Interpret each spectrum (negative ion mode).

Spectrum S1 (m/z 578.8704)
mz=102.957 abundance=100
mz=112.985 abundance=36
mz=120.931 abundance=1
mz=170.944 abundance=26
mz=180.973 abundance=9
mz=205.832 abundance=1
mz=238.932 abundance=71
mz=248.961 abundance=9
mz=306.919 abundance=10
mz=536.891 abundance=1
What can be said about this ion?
Reads as inorganic or metal-containing ion. (p = 0.80). Retention time: 16.3 min. CE 30.

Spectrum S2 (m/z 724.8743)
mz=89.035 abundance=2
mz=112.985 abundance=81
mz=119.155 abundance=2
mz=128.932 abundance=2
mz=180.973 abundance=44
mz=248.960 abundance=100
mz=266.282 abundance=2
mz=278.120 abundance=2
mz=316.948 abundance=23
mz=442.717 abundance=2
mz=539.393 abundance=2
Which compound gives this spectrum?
Likely salt cluster ion: C11H7O18F6Na8-. (p = 0.87). Retention time: 16.3 min. CE 30.

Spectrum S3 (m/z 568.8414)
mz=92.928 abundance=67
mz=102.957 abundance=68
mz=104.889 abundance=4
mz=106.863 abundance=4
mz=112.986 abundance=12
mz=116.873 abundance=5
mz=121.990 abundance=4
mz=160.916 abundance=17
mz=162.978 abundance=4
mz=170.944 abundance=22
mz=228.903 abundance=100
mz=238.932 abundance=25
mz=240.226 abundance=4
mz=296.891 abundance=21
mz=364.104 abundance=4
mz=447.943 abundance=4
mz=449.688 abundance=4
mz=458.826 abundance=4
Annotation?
Reads as inorganic or metal-containing ion. (p = 0.80). Retention time: 16.3 min. CE 30.

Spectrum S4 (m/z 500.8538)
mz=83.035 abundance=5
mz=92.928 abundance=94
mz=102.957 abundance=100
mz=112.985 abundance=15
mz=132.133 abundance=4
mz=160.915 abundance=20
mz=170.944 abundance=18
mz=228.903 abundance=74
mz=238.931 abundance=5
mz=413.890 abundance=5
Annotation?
Reads as inorganic or metal-containing ion. (p = 0.80). Retention time: 16.3 min. CE 30.

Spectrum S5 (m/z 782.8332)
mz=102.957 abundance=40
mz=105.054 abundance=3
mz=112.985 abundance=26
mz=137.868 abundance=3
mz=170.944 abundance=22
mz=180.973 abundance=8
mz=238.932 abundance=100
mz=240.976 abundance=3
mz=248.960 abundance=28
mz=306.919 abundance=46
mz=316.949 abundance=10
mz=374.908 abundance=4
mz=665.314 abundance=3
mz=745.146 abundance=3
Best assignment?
Likely salt cluster ion: C11H11O22ClNa11-. (p = 0.92). Retention time: 16.3 min. CE 30.

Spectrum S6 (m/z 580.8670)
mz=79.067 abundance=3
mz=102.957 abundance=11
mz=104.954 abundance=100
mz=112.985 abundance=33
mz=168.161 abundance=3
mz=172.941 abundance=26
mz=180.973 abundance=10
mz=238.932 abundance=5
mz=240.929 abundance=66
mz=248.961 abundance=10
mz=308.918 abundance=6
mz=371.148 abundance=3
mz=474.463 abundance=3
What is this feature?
Reads as inorganic or metal-containing ion. (p = 0.80). Retention time: 16.3 min. CE 30.

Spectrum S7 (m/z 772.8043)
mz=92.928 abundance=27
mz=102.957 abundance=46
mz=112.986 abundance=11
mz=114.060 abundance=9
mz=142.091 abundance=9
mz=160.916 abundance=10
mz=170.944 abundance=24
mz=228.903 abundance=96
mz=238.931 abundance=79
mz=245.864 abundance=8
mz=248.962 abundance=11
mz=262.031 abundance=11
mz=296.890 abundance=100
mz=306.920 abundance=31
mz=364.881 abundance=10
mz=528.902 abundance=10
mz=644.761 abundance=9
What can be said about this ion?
Likely salt cluster ion: C10H10O20Cl2Na11-. (p = 0.85). Retention time: 16.4 min. CE 30.

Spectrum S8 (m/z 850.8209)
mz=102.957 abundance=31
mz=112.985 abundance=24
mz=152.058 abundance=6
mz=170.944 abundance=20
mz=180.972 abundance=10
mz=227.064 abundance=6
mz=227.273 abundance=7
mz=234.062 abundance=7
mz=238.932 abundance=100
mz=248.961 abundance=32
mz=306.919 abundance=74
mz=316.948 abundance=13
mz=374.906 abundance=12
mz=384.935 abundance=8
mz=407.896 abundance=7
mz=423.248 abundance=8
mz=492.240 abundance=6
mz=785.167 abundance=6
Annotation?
Likely salt cluster ion: C12H12O24ClNa12-. (p = 0.87). Retention time: 16.4 min. CE 30.

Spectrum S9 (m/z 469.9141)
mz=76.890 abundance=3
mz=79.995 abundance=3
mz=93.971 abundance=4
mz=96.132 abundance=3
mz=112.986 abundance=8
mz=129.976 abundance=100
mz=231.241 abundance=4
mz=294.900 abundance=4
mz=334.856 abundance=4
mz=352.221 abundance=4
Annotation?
Likely salt cluster ion: C6NO9F9Na3-. (p = 0.65). Retention time: 16.4 min. CE 30.

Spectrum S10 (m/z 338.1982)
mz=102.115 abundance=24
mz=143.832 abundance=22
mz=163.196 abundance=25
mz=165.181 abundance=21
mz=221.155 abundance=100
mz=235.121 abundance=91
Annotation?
Formula candidates: C18H28NO5- (score 0.37, explains 51%). Retention time: 16.4 min. CE 30.

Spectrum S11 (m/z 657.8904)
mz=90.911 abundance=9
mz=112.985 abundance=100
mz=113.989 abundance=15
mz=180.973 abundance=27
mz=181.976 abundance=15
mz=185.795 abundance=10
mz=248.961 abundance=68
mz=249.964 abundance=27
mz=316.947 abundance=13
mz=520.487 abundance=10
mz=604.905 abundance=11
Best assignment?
Reads as inorganic or metal-containing ion. (p = 0.80). Retention time: 16.4 min. CE 30.

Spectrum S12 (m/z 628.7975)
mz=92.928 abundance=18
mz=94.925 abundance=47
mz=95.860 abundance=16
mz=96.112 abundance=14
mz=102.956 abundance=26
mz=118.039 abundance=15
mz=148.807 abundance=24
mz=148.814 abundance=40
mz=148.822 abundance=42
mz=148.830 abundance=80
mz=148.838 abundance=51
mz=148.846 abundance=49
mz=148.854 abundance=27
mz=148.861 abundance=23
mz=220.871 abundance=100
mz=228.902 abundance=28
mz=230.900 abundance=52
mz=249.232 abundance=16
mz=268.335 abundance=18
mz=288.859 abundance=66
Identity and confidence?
Reads as inorganic or metal-containing ion. (p = 0.80). Retention time: 16.4 min. CE 30.

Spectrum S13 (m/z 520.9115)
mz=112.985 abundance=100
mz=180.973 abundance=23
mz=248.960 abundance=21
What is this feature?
Reads as inorganic or metal-containing ion. (p = 0.80). Retention time: 16.4 min. CE 30.

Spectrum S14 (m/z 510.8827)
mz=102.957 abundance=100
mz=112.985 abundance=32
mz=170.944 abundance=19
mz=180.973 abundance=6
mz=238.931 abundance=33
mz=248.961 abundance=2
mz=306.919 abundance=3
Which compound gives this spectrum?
Reads as inorganic or metal-containing ion. (p = 0.80). Retention time: 16.4 min. CE 30.

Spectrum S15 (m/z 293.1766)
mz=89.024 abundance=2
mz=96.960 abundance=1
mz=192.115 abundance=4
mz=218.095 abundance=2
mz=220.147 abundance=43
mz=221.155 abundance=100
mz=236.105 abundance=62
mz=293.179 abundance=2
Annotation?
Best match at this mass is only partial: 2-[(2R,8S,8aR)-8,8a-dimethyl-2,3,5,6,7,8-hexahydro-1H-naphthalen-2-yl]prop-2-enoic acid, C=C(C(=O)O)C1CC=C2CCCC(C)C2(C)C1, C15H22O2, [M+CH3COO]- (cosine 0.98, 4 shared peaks). Formula candidates: C17H25O4- (score 0.87, explains 96%). Retention time: 16.4 min. CE 30.

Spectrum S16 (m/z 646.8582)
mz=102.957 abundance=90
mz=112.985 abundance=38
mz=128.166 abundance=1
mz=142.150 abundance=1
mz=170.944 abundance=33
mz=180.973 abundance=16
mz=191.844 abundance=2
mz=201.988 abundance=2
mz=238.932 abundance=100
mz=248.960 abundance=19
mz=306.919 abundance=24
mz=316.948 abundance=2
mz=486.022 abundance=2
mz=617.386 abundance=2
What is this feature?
Reads as inorganic or metal-containing ion. (p = 0.80). Retention time: 16.4 min. CE 30.

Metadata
Organism: Helicoverpa armigera
MS platform: Thermo Fusion Tribrid Orbitrap
Preparation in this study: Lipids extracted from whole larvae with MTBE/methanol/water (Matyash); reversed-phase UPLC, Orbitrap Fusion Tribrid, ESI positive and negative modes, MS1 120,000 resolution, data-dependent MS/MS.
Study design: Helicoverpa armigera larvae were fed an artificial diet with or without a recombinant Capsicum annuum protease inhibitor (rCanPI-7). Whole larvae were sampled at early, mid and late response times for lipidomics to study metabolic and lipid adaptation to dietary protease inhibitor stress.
Sample: method: negative mode; treatment: artificial diet with rCanPI-7 protease inhibitor; time: early response (0.5-6 h); medium: artificial diet; material: whole larvae
Project: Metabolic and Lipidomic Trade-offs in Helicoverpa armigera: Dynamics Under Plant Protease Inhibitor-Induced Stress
